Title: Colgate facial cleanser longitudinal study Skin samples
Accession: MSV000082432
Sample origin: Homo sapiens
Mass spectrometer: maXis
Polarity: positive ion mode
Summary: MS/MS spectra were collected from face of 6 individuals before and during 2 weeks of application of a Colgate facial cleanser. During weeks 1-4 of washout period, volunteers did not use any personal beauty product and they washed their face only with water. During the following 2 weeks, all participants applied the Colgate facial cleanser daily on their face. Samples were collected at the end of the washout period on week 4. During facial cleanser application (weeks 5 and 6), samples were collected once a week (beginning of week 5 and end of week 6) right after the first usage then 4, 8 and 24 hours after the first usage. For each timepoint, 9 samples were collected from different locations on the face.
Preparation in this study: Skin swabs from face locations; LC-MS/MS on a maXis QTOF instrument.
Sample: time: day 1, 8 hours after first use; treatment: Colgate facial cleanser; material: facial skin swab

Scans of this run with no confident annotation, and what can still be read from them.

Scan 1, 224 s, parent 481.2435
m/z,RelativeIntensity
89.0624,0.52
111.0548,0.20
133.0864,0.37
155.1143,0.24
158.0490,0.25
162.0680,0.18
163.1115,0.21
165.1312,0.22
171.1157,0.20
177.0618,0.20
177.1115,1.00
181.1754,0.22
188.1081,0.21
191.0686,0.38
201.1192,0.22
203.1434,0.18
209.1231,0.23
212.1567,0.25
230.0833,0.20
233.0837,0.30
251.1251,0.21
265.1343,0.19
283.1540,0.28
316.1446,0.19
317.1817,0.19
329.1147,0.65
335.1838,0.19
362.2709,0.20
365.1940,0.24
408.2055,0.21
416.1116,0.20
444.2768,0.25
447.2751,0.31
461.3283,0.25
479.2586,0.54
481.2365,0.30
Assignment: Precursor loses C6H10O4 to 335.1838. Small ions: 111.0548 C5H7N2O+. No confident formula. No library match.

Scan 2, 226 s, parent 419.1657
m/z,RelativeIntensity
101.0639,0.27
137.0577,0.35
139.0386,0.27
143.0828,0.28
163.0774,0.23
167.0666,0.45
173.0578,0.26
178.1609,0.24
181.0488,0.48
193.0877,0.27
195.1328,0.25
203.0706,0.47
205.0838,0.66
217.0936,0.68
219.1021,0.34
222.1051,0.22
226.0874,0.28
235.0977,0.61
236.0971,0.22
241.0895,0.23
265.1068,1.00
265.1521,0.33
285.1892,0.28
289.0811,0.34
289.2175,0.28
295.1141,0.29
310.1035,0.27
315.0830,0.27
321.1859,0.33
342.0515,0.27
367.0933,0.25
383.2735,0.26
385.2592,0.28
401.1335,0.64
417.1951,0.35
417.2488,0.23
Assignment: Tentative composition C22H27O8+. A better scan would help confirm this. Some main peaks are unassigned, so the spectrum may be mixed.

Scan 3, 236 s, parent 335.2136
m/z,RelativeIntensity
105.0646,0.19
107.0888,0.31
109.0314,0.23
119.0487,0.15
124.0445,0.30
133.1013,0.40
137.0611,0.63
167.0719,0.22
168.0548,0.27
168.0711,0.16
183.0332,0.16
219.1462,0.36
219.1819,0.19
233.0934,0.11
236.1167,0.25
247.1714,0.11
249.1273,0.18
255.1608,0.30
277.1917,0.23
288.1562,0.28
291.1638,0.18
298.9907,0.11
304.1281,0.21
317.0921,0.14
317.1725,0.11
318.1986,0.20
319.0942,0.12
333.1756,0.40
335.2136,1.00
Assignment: Small ions: 133.1013 C10H13+, 105.0646 C3H9N2O2+. No confident formula. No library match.

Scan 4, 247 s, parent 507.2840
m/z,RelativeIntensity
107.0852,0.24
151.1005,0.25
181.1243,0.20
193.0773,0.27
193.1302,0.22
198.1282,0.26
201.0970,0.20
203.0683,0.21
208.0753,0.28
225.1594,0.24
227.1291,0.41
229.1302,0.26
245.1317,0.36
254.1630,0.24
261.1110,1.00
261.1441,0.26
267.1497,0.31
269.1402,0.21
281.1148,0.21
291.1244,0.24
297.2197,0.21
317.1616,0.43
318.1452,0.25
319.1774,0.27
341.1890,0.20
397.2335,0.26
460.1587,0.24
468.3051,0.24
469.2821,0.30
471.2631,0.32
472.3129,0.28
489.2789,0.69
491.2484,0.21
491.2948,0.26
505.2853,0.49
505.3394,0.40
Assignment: Precursor loses 2 H2O to 471.2631. Small ions: 107.0852 C8H11+. No confident formula. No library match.
